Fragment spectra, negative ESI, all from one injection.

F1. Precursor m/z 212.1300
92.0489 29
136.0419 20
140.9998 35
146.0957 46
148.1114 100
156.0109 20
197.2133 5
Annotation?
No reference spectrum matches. Formula: undetermined. Precursor loses CH2O2 + H2O to 148.1114. The spectrum may be mixed. Eluted at 100 s. CE 30.

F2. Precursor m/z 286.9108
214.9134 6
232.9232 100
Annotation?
Likely metal adduct ion. (p = 0.62). Eluted at 101 s. CE 30.

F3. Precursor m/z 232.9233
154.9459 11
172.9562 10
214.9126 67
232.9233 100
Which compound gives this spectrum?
Likely inorganic or metal-containing ion. A better scan would help confirm this. (p = 0.75). Eluted at 101 s. CE 30.

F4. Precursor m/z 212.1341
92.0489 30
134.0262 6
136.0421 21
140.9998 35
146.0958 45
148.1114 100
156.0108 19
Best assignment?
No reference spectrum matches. Formula: undetermined. The spectrum may be mixed. Eluted at 99 s. CE 30.

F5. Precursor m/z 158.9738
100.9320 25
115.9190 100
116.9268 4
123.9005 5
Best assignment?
Likely inorganic or metal-containing ion. (p = 0.80). Eluted at 101 s. CE 30.

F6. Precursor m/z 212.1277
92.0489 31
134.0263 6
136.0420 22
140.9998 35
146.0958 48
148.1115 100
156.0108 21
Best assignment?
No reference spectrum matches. Formula: undetermined. The spectrum may be mixed. Eluted at 99 s. CE 30.

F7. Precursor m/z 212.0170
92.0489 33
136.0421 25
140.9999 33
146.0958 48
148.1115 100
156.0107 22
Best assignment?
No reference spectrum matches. Formula: undetermined. The spectrum may be mixed. Eluted at 100 s. CE 30.

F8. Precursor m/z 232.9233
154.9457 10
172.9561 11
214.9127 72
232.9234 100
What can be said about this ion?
Likely inorganic or metal-containing ion. A better scan would help confirm this. (p = 0.76). Eluted at 99 s. CE 30.

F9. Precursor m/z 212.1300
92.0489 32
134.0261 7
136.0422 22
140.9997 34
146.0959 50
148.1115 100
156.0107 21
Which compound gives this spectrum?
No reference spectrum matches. Formula: undetermined. Precursor loses CH2O2 + H2O to 148.1115. The spectrum may be mixed. Eluted at 102 s. CE 30.

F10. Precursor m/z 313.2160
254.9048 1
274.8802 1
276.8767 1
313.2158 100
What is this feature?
Tentative composition C21H29O2-. A better scan would help confirm this. Eluted at 102 s. CE 30.

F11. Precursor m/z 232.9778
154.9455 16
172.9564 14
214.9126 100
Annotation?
Likely inorganic or metal-containing ion. (p = 0.80) The spectrum may be mixed. Eluted at 101 s. CE 30.

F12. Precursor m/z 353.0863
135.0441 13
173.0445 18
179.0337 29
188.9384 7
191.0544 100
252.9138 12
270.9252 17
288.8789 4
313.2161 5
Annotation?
[M-H]- of C16H18O9, probably Chlorogenic Acid, O=C(C=Cc1ccc(O)c(O)c1)OC1CC(O)(C(=O)O)CC(O)C1O. Likely class: Cinnamic acids and derivatives. (p = 0.73). Eluted at 100 s. CE 30.
Ranked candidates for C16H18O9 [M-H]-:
Chlorogenic Acid, O=C(C=Cc1ccc(O)c(O)c1)OC1CC(O)(C(=O)O)CC(O)C1O: 73%
1-Caffeoylquinic acid, O=C(C=Cc1ccc(O)c(O)c1)OC1(C(=O)O)CC(O)C(O)C(O)C1: 5%
Cryptochlorogenic acid, O=C(C=Cc1ccc(O)c(O)c1)OC1C(O)CC(O)(C(=O)O)CC1O: 5%
not listed: 17%

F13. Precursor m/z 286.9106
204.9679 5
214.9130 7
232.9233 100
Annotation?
Likely metal adduct ion. (p = 0.62). Eluted at 99 s. CE 30.

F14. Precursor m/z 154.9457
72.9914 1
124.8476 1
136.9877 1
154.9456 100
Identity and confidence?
Likely inorganic or metal-containing ion. A better scan would help confirm this. (p = 0.78). Eluted at 100 s. CE 30.

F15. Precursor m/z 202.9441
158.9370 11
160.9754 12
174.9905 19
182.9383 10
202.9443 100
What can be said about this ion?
Likely inorganic or metal-containing ion. (p = 0.80). Eluted at 99 s. CE 30.

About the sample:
Species: Homo sapiens
Mass spectrometer: Thermo Q Exactive Plus Orbitrap
Study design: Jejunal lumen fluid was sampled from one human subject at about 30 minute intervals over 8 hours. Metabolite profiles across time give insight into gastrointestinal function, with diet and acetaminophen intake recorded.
Sample: material: jejunum lumen supernatant; method: CSH, negative mode; time: time point 2; factor: Time point 2
Title: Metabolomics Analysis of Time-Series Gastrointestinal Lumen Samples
